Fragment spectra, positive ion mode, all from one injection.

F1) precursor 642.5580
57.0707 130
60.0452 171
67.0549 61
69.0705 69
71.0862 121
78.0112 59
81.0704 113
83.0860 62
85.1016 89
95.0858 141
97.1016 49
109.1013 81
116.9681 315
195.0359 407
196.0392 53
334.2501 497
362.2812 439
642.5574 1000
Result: Small ions: 109.1013 C8H13+, 97.1016 C7H13+, 95.0858 C7H11+, 85.1016 C6H13+, 83.0860 C6H11+, 81.0704 C6H9+, 71.0862 C5H11+, 69.0705 C5H9+, 67.0549 C5H7+. tR 16.7 min.

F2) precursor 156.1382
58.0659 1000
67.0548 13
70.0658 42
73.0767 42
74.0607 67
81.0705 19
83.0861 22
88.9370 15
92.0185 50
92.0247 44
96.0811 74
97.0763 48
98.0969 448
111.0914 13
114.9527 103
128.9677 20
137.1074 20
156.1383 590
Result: [M+H]+ of C9H17NO; best candidate, uncertain: Triacetonamine, CC1(C)CC(=O)CC(C)(C)N1. Estimated probability 0.65. tR 16.8 min.
Ranked candidates for C9H17NO [M+H]+: Triacetonamine, CC1(C)CC(=O)CC(C)(C)N1: 0.65; other: 0.35
Peaks: m/z 156.1383 precursor; m/z 98.0969 C6H12N+ (loss of C3H6O); m/z 96.0811 C6H10N+ (loss of C3H8O); m/z 74.0607 C3H8NO+ (loss of C6H10); m/z 70.0658 C4H8N+ (loss of C5H10O); m/z 58.0659 C3H8N+ (loss of C6H10O)

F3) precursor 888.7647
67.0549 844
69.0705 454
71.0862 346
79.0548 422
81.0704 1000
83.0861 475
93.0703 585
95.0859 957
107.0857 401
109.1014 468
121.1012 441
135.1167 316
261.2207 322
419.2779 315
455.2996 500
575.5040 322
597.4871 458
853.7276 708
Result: Best ion formula, uncertain: C55H102NO7+. tR 16.9 min.
Peaks: m/z 853.7276 C55H97O6+ (loss of H2O + NH3); m/z 575.5040 C37H67O4+; m/z 135.1167 C10H15+; m/z 121.1012 C9H13+; m/z 109.1014 C8H13+; m/z 107.0857 C8H11+; m/z 95.0859 C7H11+; m/z 93.0703 C7H9+; m/z 83.0861 C6H11+; m/z 81.0704 C6H9+; m/z 79.0548 C6H7+; m/z 71.0862 C5H11+; m/z 69.0705 C5H9+; m/z 67.0549 C5H7+

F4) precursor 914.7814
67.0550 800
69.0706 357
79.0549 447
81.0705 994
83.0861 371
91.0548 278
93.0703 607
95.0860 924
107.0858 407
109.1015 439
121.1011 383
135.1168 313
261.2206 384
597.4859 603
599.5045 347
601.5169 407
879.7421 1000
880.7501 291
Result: The ion is C57H104NO7+. Estimated probability 0.96. tR 16.8 min.
Peaks: m/z 599.5045 C39H67O4+; m/z 135.1168 C10H15+; m/z 121.1011 C9H13+; m/z 109.1015 C8H13+; m/z 107.0858 C8H11+; m/z 95.0860 C7H11+; m/z 93.0703 C7H9+; m/z 91.0548 C7H7+; m/z 83.0861 C6H11+; m/z 81.0705 C6H9+; m/z 79.0549 C6H7+; m/z 69.0706 C5H9+; m/z 67.0550 C5H7+

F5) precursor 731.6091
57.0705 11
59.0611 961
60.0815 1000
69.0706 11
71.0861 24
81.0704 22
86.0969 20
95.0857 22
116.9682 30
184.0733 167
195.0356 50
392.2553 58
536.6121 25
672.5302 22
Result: Best ion formula, uncertain: C41H84N2O6P+. Estimated probability 0.75. tR 16.8 min.
Peaks: m/z 184.0733 C5H15NO4P+; m/z 60.0815 C3H10N+; m/z 59.0611 C2H7N2+

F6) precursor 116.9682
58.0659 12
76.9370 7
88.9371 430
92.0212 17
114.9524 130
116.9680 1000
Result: Likely inorganic or metal-containing ion. Estimated probability 0.80. tR 16.9 min.

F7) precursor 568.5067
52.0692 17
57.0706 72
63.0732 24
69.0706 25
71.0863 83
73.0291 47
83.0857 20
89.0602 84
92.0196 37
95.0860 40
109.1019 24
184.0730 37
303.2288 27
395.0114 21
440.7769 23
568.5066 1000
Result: Small ions: 109.1019 C8H13+, 95.0860 C7H11+, 89.0602 C4H9O2+, 83.0857 C6H11+, 73.0291 C3H5O2+, 69.0706 C5H9+. tR 16.8 min.

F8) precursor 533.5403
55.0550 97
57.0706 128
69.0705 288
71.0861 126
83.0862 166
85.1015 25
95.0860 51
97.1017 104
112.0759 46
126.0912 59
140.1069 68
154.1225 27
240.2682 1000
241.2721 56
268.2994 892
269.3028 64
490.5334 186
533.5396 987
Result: Best ion formula, uncertain: C35H69N2O+. Estimated probability 0.54. tR 16.8 min.
Ranked candidates for C35H68N2O [M+H]+: CCCCCCC=CCCCCCCCCNC(=O)NCCCCCCCCC=CCCCCCCCC (in silico): 0.14; other: 0.86
Peaks: m/z 533.5396 precursor; m/z 240.2682 C16H34N+; m/z 140.1069 C8H14NO+; m/z 126.0912 C7H12NO+; m/z 112.0759 C6H10NO+; m/z 97.1017 C7H13+; m/z 95.0860 C7H11+; m/z 83.0862 C6H11+; m/z 71.0861 C5H11+; m/z 69.0705 C5H9+; m/z 57.0706 C4H9+; m/z 55.0550 C4H7+

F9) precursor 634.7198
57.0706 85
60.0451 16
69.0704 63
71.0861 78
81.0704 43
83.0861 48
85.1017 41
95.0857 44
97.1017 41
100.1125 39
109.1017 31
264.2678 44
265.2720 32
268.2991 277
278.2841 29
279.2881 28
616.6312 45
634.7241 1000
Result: Small ions: 109.1017 C8H13+, 100.1125 C6H14N+, 97.1017 C7H13+, 95.0857 C7H11+, 85.1017 C6H13+, 83.0861 C6H11+, 81.0704 C6H9+, 71.0861 C5H11+, 69.0704 C5H9+, 60.0451 C2H6NO+, 57.0706 C4H9+. tR 17.0 min.

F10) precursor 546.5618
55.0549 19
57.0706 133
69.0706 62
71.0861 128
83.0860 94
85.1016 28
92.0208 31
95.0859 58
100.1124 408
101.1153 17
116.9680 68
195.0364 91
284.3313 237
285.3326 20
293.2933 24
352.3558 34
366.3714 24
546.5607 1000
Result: C37H72NO+; most likely C37H71NO as [M+H]+. No structure assigned. Estimated probability 0.89. tR 16.9 min.
Peaks: m/z 546.5607 precursor; m/z 284.3313 C19H42N+; m/z 100.1124 C6H14N+; m/z 95.0859 C7H11+; m/z 85.1016 C6H13+; m/z 83.0860 C6H11+; m/z 71.0861 C5H11+; m/z 69.0706 C5H9+; m/z 57.0706 C4H9+; m/z 55.0549 C4H7+

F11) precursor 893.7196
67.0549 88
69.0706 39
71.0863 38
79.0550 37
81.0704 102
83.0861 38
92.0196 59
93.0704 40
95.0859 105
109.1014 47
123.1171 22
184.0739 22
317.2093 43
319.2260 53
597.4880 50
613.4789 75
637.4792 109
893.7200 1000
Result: The ion is C55H98NaO7+. Estimated probability 0.95. tR 16.9 min.
Peaks: m/z 893.7200 precursor; m/z 319.2260 C18H32NaO3+; m/z 317.2093 C18H30NaO3+; m/z 184.0739 C9H12O4+•; m/z 123.1171 C9H15+; m/z 109.1014 C8H13+; m/z 95.0859 C7H11+; m/z 93.0704 C7H9+; m/z 83.0861 C6H11+; m/z 81.0704 C6H9+; m/z 79.0550 C6H7+; m/z 71.0863 C5H11+; m/z 69.0706 C5H9+; m/z 67.0549 C5H7+

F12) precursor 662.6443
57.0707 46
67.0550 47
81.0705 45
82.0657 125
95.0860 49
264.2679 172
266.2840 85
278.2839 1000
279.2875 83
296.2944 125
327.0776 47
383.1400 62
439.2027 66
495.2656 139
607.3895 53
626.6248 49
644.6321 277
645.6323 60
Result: The ion is C43H84NO3+. tR 16.8 min.

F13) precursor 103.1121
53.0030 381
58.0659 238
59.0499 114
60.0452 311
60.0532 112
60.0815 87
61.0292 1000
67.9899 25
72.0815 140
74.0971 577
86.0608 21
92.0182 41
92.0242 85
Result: Small ions: 74.0971 C4H12N+, 72.0815 C4H10N+, 60.0815 C3H10N+, 59.0499 C3H7O+. tR 16.8 min.

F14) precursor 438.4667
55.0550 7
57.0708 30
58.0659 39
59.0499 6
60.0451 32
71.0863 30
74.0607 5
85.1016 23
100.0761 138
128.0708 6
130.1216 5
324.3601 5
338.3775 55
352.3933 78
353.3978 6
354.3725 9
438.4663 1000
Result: C29H60NO+; most likely C29H59NO as [M+H]+. No structure assigned. Estimated probability 0.71. tR 16.8 min.
Peaks: m/z 438.4663 precursor; m/z 100.0761 C5H10NO+; m/z 85.1016 C6H13+; m/z 71.0863 C5H11+; m/z 60.0451 C2H6NO+; m/z 59.0499 C3H7O+; m/z 58.0659 C3H8N+; m/z 57.0708 C4H9+; m/z 55.0550 C4H7+

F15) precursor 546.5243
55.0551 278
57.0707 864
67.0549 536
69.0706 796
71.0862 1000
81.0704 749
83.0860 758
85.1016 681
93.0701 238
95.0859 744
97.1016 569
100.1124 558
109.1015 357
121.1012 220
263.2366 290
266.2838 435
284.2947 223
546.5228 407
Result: Small ions: 121.1012 C9H13+, 109.1015 C8H13+, 100.1124 C6H14N+, 97.1016 C7H13+, 95.0859 C7H11+, 93.0701 C7H9+, 85.1016 C6H13+, 83.0860 C6H11+, 81.0704 C6H9+, 71.0862 C5H11+, 69.0706 C5H9+, 67.0549 C5H7+. tR 16.8 min.

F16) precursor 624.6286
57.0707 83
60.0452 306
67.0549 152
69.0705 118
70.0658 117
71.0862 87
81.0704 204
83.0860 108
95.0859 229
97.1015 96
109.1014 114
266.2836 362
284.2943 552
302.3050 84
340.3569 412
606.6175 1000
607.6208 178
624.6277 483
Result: [M+H]+ of Cer 40:0;O2, C40H81NO3. tR 16.8 min.

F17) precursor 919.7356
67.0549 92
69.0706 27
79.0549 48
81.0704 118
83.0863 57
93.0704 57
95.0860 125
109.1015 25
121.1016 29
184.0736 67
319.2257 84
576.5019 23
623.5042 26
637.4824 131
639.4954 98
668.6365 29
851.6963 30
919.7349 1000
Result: Small ions: 121.1016 C9H13+, 109.1015 C8H13+, 95.0860 C7H11+, 93.0704 C7H9+, 81.0704 C6H9+, 79.0549 C6H7+, 69.0706 C5H9+, 67.0549 C5H7+. tR 16.8 min.

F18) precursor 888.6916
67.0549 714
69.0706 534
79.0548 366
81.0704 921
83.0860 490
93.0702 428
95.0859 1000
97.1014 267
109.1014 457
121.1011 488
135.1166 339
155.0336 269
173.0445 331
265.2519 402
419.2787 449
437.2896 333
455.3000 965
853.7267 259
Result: Small ions: 135.1166 C10H15+, 121.1011 C9H13+, 109.1014 C8H13+, 97.1014 C7H13+, 95.0859 C7H11+, 93.0702 C7H9+, 83.0860 C6H11+, 81.0704 C6H9+, 79.0548 C6H7+, 69.0706 C5H9+, 67.0549 C5H7+. tR 16.9 min.

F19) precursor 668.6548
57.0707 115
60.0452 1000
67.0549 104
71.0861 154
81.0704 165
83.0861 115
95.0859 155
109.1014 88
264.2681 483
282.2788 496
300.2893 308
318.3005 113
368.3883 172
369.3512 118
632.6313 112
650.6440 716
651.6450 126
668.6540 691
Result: Likely the lipid Cer 42:0;O3 (C42H85NO4, [M+H]+). tR 16.8 min.

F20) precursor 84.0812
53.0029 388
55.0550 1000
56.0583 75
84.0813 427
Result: Best ion formula, uncertain: C5H10N+. Estimated probability 0.85. tR 16.9 min.
Peaks: m/z 84.0813 precursor; m/z 55.0550 C4H7+ (loss of CH3N)

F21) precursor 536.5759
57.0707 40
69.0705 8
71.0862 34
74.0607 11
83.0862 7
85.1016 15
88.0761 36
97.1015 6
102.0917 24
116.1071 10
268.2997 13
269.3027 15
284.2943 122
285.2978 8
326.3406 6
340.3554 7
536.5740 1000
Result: Small ions: 116.1071 C6H14NO+, 102.0917 C5H12NO+, 88.0761 C4H10NO+, 85.1016 C6H13+, 83.0862 C6H11+, 74.0607 C3H8NO+, 71.0862 C5H11+, 69.0705 C5H9+. tR 16.9 min.

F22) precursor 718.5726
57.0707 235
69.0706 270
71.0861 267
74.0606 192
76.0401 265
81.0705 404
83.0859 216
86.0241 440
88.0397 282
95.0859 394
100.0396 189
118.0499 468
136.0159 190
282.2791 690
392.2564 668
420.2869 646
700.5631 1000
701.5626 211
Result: Best ion formula, uncertain: C45H77NNaO4+. Another ion of the same compound would help confirm this. Estimated probability 0.70. tR 16.9 min.
Peaks: m/z 420.2869 C26H39NNaO2+; m/z 392.2564 C24H35NNaO2+; m/z 282.2791 C18H36NO+; m/z 118.0499 C4H8NO3+; m/z 100.0396 C4H6NO2+; m/z 95.0859 C7H11+; m/z 88.0397 C3H6NO2+; m/z 86.0241 C3H4NO2+; m/z 83.0859 C6H11+; m/z 81.0705 C6H9+; m/z 76.0401 C2H6NO2+; m/z 74.0606 C3H8NO+; m/z 71.0861 C5H11+; m/z 69.0706 C5H9+; m/z 57.0707 C4H9+

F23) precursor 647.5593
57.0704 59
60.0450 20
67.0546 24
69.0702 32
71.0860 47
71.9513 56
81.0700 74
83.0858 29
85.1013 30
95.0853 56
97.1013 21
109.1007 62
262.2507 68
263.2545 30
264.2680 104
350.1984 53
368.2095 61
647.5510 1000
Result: Small ions: 97.1013 C7H13+, 95.0853 C7H11+, 85.1013 C6H13+, 83.0858 C6H11+, 81.0700 C6H9+, 71.0860 C5H11+, 69.0702 C5H9+, 67.0546 C5H7+, 60.0450 C2H6NO+, 57.0704 C4H9+. tR 16.9 min.

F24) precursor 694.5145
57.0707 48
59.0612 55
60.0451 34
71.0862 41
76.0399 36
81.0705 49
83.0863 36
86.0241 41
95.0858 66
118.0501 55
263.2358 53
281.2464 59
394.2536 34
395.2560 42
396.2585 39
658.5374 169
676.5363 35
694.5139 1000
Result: Small ions: 118.0501 C4H8NO3+, 95.0858 C7H11+, 86.0241 C3H4NO2+, 83.0863 C6H11+, 81.0705 C6H9+, 76.0399 C2H6NO2+, 71.0862 C5H11+. tR 16.8 min.

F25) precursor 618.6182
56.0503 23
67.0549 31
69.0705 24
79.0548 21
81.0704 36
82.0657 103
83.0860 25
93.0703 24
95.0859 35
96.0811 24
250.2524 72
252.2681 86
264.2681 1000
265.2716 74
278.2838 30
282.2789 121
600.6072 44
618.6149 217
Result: The ion is C41H80NO2+. tR 16.8 min.

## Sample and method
Source: Homo sapiens
Mass spectrometer: Q-Exactive MS
Study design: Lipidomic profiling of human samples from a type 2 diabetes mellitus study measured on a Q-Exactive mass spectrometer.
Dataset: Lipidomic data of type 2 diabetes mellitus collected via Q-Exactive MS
Keywords: metabolomics
